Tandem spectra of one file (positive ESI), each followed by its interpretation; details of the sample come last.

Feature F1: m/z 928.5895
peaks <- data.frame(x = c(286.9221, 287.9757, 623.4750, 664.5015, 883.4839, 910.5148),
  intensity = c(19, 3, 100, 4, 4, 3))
A weak lead: PI 40:6, C49H83O13P, [M+NH4]+. (p = 0.61). RT 39.1 min.
Assigned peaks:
  623.4750 = C33H67O10+
  664.5015 = C35H70NO10+

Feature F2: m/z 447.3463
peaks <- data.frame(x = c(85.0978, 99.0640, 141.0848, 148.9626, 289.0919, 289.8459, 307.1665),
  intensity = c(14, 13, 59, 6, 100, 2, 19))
Tentative composition C28H47O4+. Another ion of the same compound would help confirm this. Some main peaks are unassigned, so the spectrum may be mixed. RT 44.0 min.

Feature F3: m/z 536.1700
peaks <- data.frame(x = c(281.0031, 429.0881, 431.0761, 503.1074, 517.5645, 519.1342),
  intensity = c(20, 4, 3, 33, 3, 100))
Likely siloxane background ion. This scan alone may not settle the call. (p = 0.93). RT 33.0 min.

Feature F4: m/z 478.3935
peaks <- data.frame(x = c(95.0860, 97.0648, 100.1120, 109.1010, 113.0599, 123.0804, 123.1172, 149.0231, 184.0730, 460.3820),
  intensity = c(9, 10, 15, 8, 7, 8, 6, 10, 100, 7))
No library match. Formula: undetermined. By mass alone: 123.1172 C9H15+, 123.0804 C8H11O+, 113.0599 C6H9O2+, 109.1010 C8H13+, 100.1120 C6H14N+, 97.0648 C6H9O+, 95.0860 C7H11+. RT 49.8 min.

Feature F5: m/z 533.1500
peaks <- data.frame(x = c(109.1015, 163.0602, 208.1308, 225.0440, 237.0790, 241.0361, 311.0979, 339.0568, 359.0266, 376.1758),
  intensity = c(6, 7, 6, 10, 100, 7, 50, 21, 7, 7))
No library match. Formula: undetermined. By mass alone: 109.1015 C8H13+. RT 44.8 min.

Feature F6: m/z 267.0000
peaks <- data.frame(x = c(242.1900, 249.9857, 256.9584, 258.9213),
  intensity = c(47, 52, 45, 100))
Likely inorganic or metal-containing ion. (p = 0.65). RT 53.8 min.

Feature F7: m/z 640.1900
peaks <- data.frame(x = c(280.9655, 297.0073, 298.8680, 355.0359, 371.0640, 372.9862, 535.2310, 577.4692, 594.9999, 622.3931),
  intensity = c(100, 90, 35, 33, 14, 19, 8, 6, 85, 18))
Likely siloxane background ion. This scan alone may not settle the call. (p = 0.93). RT 39.7 min.

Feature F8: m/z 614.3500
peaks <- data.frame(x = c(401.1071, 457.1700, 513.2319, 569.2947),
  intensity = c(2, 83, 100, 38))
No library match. Formula candidates: C31H52NO11+ (score 0.13, explains 100%). Losses from the precursor: C2H7N to 569.2947. RT 44.9 min.

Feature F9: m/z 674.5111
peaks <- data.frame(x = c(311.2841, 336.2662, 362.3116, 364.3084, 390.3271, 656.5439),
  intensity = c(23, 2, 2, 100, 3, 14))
Probably PE 32:0, C37H74NO8P, as [M+H-H2O]+. (p = 0.75). RT 53.8 min.

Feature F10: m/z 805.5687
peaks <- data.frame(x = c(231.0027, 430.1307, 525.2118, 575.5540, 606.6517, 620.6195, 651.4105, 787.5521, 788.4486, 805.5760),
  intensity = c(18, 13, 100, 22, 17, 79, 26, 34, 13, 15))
Tentative composition C42H82N2O10P+. This scan alone may not settle the call. RT 42.0 min.

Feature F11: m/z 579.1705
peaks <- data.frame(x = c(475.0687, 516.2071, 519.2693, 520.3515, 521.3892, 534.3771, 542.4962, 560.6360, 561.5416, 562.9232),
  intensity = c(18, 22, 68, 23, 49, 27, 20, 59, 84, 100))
Tentative composition C27H31O14+. RT 32.1 min.

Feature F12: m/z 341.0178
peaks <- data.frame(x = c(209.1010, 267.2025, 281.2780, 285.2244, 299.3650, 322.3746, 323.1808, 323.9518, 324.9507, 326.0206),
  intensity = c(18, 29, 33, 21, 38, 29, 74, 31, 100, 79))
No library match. Formula: undetermined. RT 39.0 min.

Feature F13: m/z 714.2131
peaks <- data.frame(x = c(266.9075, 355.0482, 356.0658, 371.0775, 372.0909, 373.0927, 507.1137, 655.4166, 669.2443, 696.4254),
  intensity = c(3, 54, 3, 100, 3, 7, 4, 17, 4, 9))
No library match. Formula candidates: C33H36N3O15+ (score 0.10, explains 57%). RT 48.0 min.

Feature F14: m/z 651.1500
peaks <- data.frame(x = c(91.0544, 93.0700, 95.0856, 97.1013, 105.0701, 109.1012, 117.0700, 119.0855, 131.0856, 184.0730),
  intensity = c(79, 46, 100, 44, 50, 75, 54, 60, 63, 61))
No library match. Formula candidates: C36H27O12+ (score 0.44, explains 92%). By mass alone: 131.0856 C10H11+, 119.0855 C9H11+, 117.0700 C9H9+, 109.1012 C8H13+, 105.0701 C8H9+, 97.1013 C7H13+, 95.0856 C7H11+, 93.0700 C7H9+, 91.0544 C7H7+. Possible markers: 91.0544 (benzyl or tropylium). RT 47.4 min.

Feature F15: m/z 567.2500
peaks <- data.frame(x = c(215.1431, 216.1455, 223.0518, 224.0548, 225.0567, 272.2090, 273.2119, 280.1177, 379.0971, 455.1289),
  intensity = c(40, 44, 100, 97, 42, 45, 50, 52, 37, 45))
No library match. Formula: undetermined. RT 33.8 min.

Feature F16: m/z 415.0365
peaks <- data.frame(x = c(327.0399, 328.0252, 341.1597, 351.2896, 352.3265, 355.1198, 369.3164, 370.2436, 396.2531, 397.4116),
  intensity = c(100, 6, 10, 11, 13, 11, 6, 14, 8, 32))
Likely inorganic or metal-containing ion. This scan alone may not settle the call. (p = 0.78). RT 46.3 min.

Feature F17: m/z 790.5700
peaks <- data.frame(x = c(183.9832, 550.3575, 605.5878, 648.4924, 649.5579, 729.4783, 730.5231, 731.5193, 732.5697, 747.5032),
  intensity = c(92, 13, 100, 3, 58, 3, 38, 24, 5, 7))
Tentative composition C44H82NNaO7P+. RT 54.0 min.
Assigned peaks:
  605.5878 = C40H77O3+
  649.5579 = C40H76NO3P+•
  731.5193 = C41H75NNaO6P+•

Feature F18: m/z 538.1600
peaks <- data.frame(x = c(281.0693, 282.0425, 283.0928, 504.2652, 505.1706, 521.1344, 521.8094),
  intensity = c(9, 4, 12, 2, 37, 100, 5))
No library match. Formula candidates: C26H30NNaO8P+ (score 0.19, explains 84%); C21H34NO11P2+ (score 0.15, explains 84%). Losses from the precursor: NH3 to 521.1344. RT 53.7 min.

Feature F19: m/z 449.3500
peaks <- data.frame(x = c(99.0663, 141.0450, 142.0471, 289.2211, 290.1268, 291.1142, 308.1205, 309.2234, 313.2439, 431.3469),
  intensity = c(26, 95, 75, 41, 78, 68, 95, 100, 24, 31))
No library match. Formula: undetermined. By mass alone: 141.0450 C9H5N2+, 99.0663 C3H7N4+. RT 40.9 min.

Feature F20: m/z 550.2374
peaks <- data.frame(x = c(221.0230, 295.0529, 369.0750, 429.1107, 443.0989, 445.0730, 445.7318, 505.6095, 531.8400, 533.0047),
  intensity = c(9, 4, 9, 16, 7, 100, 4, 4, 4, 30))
Likely siloxane background ion. This scan alone may not settle the call. (p = 0.93). RT 34.6 min.

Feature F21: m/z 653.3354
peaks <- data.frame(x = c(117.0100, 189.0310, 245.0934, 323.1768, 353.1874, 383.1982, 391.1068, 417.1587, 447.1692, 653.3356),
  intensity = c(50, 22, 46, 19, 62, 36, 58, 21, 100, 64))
Tentative composition C34H55O8P2+. (p = 0.57). RT 44.9 min.
Assigned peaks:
  189.0310 = C7H10O4P+
  245.0934 = C11H18O4P+
  323.1768 = C18H28O3P+
  353.1874 = C19H30O4P+
  383.1982 = C20H32O5P+
  391.1068 = C16H25O7P2+
  417.1587 = C19H31O6P2+
  447.1692 = C20H33O7P2+
  653.3356 = C34H55O8P2+ (precursor)

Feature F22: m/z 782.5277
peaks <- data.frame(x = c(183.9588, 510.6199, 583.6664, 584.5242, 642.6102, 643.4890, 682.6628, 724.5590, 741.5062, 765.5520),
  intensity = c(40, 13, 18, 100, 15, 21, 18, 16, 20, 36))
Tentative composition C43H77NO9P+. This scan alone may not settle the call. Some main peaks are unassigned, so the spectrum may be mixed. RT 46.7 min.

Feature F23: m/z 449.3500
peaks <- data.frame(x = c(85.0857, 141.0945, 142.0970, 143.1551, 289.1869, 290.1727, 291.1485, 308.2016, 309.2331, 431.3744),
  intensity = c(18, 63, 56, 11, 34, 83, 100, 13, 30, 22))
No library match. Formula: undetermined. By mass alone: 143.1551 C8H19N2+, 142.0970 C6H12N3O+. RT 45.3 min.

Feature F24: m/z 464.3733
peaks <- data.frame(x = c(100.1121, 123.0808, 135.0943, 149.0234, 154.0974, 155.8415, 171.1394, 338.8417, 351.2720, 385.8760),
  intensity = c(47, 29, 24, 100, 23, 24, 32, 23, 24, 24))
The ion is C28H50NO4+. RT 37.4 min.

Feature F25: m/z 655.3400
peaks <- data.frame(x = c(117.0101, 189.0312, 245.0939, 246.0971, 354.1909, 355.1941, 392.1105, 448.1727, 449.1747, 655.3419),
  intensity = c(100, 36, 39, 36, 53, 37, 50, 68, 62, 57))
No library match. Formula: undetermined. RT 32.9 min.

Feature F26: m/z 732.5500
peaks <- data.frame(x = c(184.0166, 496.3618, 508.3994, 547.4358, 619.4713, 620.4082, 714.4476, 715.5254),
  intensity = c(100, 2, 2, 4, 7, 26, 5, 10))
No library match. Formula candidates: C40H79NO8P+ (score 0.41, explains 55%). Losses from the precursor: NH3 to 715.5254. RT 30.1 min.

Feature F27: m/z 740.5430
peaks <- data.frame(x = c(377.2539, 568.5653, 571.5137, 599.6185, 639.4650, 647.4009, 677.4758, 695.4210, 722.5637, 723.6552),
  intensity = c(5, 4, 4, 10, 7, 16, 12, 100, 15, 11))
Tentative composition C38H79NO10P+. Some main peaks are unassigned, so the spectrum may be mixed. RT 46.9 min.

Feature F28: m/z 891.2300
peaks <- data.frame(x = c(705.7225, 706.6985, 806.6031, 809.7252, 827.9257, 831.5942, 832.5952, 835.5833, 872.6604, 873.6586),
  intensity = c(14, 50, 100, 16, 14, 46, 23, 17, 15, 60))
Tentative composition C42H44NaO20+. Some main peaks are unassigned, so the spectrum may be mixed. RT 53.1 min.

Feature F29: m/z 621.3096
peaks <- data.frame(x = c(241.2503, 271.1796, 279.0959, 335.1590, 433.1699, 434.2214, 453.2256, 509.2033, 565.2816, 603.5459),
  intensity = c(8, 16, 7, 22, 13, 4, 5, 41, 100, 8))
Ion C33H51O7P2+, likely [M+H]+ of C33H50O7P2; structure open. This scan alone may not settle the call. (p = 0.89). RT 36.6 min.
Assigned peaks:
  433.1699 = C23H31O4P2+
  565.2816 = C30H47O6P2+ (loss of C3H4O)
Candidates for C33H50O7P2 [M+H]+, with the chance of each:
  CC(C)(C)c1ccc(OP2OCC3(CO2)COP(=O)(Oc2ccc(C(C)(C)C)cc2C(C)(C)C)OC3)c(C(C)(C)C)c1, p=29%
  CC(C)(C)c1ccc(OP2(=O)OCC3(CO2)COP(=O)(c2ccc(C(C)(C)C)cc2C(C)(C)C)OC3)c(C(C)(C)C)c1 (in silico), p=3%
  something else, p=68%

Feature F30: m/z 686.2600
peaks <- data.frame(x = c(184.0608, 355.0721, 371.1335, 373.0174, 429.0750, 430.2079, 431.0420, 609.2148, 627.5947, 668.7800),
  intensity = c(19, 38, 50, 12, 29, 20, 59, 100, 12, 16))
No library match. Formula candidates: C26H44N3O18+ (score 0.26, explains 71%). RT 51.3 min.

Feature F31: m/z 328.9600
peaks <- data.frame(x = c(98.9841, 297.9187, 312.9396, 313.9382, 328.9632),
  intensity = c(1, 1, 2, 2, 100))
Likely inorganic or metal-containing ion. (p = 0.80). RT 54.0 min.

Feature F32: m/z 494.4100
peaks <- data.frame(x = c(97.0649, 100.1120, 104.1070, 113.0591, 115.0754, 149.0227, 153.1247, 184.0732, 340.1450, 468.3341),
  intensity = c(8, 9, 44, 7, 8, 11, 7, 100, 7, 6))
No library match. Formula: undetermined. By mass alone: 115.0754 C6H11O2+, 104.1070 C5H14NO+, 100.1120 C6H14N+, 97.0649 C6H9O+. Possible markers: 104.1070 (choline). RT 48.7 min.

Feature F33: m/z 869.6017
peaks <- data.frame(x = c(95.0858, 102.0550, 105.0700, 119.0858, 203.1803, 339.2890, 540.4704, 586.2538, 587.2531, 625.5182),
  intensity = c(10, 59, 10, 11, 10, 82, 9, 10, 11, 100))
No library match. Formula: undetermined. By mass alone: 119.0858 C9H11+, 105.0700 C8H9+, 102.0550 C4H8NO2+, 95.0858 C7H11+. RT 44.2 min.

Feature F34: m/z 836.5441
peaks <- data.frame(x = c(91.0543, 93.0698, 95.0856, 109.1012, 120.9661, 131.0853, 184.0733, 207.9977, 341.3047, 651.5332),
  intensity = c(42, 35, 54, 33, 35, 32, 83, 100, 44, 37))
A weak lead: PS 40:6, C46H78NO10P, [M+H]+. (p = 0.67). RT 30.5 min.
Assigned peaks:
  91.0543 = C7H7+
  93.0698 = C7H9+
  95.0856 = C7H11+
  109.1012 = C8H13+
  131.0853 = C10H11+
  184.0733 = C5H15NO4P+
  341.3047 = C21H41O3+

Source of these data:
Species: Mus musculus
MS platform: LTQ Orbitrap Velos
Material: lung
Method: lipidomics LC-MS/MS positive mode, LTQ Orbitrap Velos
Time: 7 days
Data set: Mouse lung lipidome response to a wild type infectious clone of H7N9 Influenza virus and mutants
